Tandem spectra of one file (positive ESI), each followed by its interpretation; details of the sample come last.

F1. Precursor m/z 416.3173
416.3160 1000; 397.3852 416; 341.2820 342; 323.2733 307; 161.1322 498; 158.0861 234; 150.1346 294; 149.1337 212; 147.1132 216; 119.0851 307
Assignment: Composition C26H42NO3+; not identified further. A better scan would help confirm this. Elutes at 9.4 min.

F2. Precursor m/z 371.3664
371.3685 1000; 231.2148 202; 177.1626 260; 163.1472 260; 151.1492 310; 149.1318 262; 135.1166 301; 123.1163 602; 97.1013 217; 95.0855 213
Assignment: Composition C27H47+; not identified further. A better scan would help confirm this. Elutes at 9.4 min.

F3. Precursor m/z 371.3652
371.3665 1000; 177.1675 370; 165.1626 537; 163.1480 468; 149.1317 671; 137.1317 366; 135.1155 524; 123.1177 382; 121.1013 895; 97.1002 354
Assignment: Composition C27H47+; not identified further. A better scan would help confirm this. Elutes at 9.4 min.

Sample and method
Organism or sample type: Homo sapiens
Acquired on: maXis
Study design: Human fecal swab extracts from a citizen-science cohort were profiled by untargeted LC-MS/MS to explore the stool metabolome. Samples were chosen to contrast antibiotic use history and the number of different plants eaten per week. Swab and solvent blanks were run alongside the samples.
Material: feces (swab extract)
Extract: 90% ethanol
Data set: AMG 500 09202016
MassIVE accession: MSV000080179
